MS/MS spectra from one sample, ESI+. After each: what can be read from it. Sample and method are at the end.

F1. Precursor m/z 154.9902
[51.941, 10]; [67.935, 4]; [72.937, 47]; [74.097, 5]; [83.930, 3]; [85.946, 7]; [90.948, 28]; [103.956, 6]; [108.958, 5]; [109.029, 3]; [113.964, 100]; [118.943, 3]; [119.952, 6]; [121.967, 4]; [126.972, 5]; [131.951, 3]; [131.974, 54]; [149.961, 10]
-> Likely inorganic or metal-containing ion. Elutes at 0.1 min.

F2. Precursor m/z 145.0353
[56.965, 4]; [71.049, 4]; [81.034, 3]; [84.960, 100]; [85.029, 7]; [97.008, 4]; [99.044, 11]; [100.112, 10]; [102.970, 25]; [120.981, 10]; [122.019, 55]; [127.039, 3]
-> By mass alone: 85.029 C4H5O2+. Formula: undetermined. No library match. Elutes at 0.2 min.

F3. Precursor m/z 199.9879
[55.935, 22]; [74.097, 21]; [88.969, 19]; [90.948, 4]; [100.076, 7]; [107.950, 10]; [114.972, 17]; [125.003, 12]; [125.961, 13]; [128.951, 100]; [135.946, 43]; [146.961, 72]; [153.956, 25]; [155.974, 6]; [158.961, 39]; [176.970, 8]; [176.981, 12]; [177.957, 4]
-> Likely inorganic or metal-containing ion. Elutes at 0.2 min.

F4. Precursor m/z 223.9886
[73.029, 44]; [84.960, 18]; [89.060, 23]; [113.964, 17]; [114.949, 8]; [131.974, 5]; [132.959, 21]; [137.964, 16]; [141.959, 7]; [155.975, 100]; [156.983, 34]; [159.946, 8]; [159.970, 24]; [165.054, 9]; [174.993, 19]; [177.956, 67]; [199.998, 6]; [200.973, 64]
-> Likely inorganic or metal-containing ion. Elutes at 0.2 min.

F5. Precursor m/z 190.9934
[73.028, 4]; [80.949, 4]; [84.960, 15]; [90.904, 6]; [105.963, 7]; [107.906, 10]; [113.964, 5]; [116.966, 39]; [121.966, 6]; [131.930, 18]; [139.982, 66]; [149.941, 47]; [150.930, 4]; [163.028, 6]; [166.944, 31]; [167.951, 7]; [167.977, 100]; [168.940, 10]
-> Likely inorganic or metal-containing ion. Elutes at 0.2 min.

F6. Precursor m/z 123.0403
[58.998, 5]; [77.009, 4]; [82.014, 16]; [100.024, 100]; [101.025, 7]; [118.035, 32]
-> Probably not a sample metabolite as such: magnesium adduct ion, MgC4H7N2O+. Elutes at 0.2 min.

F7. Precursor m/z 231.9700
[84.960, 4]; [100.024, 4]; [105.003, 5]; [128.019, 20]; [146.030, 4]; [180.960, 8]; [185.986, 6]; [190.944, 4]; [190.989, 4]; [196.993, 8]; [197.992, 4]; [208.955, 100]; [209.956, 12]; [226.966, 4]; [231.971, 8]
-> Likely inorganic or metal-containing ion. Elutes at 0.2 min.

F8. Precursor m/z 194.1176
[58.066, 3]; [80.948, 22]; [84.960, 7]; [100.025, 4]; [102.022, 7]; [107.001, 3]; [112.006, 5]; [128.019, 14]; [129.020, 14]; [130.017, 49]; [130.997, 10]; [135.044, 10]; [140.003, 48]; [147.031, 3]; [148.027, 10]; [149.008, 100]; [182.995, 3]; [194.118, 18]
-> The ion is C11H16NO2+. This scan alone may not settle the call. Some main peaks are unassigned, so the spectrum may be mixed. Elutes at 0.2 min.

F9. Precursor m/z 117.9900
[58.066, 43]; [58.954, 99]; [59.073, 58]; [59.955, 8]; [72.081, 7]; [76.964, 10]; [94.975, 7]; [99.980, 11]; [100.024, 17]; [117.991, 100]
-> Probably not a sample metabolite as such: magnesium adduct ion, MgC2H5NOCl+. Elutes at 0.3 min.

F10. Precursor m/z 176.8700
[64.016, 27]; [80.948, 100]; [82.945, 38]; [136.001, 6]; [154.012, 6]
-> Likely inorganic or metal-containing ion. This scan alone may not settle the call. Elutes at 0.3 min.

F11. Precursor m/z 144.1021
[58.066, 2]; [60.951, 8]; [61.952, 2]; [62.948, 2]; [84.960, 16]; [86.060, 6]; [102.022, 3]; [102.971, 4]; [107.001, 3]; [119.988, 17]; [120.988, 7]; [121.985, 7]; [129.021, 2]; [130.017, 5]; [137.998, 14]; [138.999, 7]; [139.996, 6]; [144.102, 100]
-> Best ion formula, uncertain: C7H14NO2+. Elutes at 0.3 min.

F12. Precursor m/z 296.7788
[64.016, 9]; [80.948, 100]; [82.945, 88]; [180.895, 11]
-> Likely inorganic or metal-containing ion. Elutes at 0.3 min.

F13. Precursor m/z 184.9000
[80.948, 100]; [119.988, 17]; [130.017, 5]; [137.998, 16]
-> Likely inorganic or metal-containing ion. Elutes at 0.3 min.

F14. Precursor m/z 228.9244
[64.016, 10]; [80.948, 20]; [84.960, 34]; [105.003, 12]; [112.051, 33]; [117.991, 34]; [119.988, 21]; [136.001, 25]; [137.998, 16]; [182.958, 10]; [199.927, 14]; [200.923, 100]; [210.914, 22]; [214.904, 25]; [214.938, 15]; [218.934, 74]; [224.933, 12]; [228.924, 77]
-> Likely inorganic or metal-containing ion. Elutes at 0.3 min.

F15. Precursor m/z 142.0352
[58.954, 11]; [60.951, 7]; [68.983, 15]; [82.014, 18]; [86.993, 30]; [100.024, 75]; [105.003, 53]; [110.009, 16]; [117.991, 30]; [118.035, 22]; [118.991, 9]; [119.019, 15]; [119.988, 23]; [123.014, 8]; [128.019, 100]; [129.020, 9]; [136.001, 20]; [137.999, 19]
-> Probably not a sample metabolite as such: magnesium adduct ion, MgC4H8NO3+. Elutes at 0.3 min.

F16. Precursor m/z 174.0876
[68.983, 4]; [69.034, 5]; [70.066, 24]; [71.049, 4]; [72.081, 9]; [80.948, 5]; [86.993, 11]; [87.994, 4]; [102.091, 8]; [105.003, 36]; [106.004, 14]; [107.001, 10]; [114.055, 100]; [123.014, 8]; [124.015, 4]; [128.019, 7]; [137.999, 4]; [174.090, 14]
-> Likely formula C6H11N3O3 ([M+H]+, ion C6H12N3O3+). This scan alone may not settle the call. Elutes at 0.3 min.
Possible structures for C6H11N3O3 [M+H]+ (probability): 0.13 2-oxoarginine, N=C(N)NCCCC(=O)C(=O)O | 0.87 something else
Assigned peaks: 69.034 = C4H5O+ (C2H7N3O2 lost) | 70.066 = C4H8N+ (C2H4N2O3 lost) | 71.049 = C4H7O+ (C2H5N3O2 lost) | 72.081 = C4H10N+ (C2H2N2O3 lost) | 102.091 = C5H12NO+ (CN2O2 lost) | 114.055 = C5H8NO2+ (CH4N2O lost)

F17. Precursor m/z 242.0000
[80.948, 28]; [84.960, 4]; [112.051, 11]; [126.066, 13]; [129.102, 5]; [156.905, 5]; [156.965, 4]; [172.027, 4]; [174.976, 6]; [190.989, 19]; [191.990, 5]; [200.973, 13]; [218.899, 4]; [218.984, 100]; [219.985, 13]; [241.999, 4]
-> Likely inorganic or metal-containing ion. Elutes at 0.4 min.

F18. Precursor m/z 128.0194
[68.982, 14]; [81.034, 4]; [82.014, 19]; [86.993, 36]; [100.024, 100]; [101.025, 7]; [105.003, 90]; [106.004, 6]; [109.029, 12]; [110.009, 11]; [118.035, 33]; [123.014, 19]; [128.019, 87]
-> Probably not a sample metabolite as such: magnesium adduct ion, MgC3H6NO3+. Elutes at 0.4 min.

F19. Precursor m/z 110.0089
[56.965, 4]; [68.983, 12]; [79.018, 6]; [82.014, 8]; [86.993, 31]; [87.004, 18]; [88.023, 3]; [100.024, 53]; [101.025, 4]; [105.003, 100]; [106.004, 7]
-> Probably not a sample metabolite as such: magnesium adduct ion, MgC3H4NO2+. Elutes at 0.4 min.

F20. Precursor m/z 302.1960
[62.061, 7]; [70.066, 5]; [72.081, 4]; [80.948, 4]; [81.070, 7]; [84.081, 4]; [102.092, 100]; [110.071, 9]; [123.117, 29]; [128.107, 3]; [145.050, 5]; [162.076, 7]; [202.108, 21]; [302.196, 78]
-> [M+H]+ of C15H27NO5; best candidate, uncertain: CC1(C)CC(OC(=O)CCC(=O)O)CC(C)(C)N1CCO. Elutes at 0.4 min.
Possible structures for C15H27NO5 [M+H]+ (probability): 0.61 CC1(C)CC(OC(=O)CCC(=O)O)CC(C)(C)N1CCO | 0.05 CC1(C)CC(O)CC(C)(C)N1CCOC(=O)CCC(=O)O | 0.04 CCON1C(C)(C)CC(OC(=O)CCC(=O)O)CC1(C)C | 0.03 CC(O)N1C(C)(C)CC(OC(=O)CCC(=O)O)CC1(C)C | 0.27 something else
Assigned peaks: 62.061 = C2H8NO+ | 70.066 = C4H8N+ | 81.070 = C6H9+ | 84.081 = C5H10N+ | 102.092 = C5H12NO+ | 123.117 = C9H15+ (C6H13NO5 lost) | 145.050 = C6H9O4+ (C9H19NO lost) | 162.076 = C6H12NO4+ (C9H16O lost) | 202.108 = C9H16NO4+ (C6H12O lost) | 302.196 = precursor

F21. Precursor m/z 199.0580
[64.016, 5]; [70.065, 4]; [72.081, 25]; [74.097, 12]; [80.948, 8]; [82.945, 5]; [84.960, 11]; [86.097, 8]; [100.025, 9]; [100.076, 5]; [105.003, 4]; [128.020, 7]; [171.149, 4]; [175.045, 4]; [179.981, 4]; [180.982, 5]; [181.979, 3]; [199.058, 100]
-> Formula: undetermined. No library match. Elutes at 0.4 min.

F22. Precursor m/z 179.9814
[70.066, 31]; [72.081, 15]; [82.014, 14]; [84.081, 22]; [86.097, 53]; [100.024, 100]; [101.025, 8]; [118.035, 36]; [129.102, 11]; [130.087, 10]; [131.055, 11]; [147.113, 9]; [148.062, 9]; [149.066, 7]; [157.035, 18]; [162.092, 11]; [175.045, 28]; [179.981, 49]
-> Losses from the precursor: SO3 to 100.024. Formula: undetermined. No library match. Elutes at 0.4 min.

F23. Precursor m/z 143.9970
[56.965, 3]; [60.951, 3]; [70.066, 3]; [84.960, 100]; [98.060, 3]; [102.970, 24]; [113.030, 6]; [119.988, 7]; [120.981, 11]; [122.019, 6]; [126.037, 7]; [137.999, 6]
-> Likely inorganic or metal-containing ion. Elutes at 0.4 min.

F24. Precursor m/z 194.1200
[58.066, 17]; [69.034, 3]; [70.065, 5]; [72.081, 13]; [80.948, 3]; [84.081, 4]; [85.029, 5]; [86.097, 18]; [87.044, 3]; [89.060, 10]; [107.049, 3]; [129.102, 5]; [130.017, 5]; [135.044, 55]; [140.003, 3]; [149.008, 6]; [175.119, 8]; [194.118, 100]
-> Likely formula C11H15NO2 ([M+H]+, ion C11H16NO2+). Elutes at 0.4 min.
Assigned peaks: 58.066 = C3H8N+ (C8H8O2 lost) | 69.034 = C4H5O+ (C7H11NO lost) | 70.065 = C4H8N+ (C7H8O2 lost) | 72.081 = C4H10N+ (C7H6O2 lost) | 84.081 = C5H10N+ (C6H6O2 lost) | 85.029 = C4H5O2+ (C7H11N lost) | 86.097 = C5H12N+ (C6H4O2 lost) | 87.044 = C4H7O2+ (C7H9N lost) | 107.049 = C7H7O+ (C4H9NO lost) | 135.044 = C8H7O2+ (C3H9N lost) | 194.118 = precursor

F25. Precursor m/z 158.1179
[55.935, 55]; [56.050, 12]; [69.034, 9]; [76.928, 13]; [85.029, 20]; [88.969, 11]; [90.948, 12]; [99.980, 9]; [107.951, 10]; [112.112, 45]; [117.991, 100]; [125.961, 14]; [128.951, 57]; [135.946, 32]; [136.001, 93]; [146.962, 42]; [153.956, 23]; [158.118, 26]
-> Likely formula C8H15NO2 ([M+H]+, ion C8H16NO2+). Some main peaks are unassigned, so the spectrum may be mixed. Elutes at 0.5 min.

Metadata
Source given for the study: environmental samples
Mass spectrometer: Q Exactive
Preparation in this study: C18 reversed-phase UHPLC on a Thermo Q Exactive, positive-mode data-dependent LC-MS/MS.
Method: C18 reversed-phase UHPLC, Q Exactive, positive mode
Study: EMP 500 Metabolomics
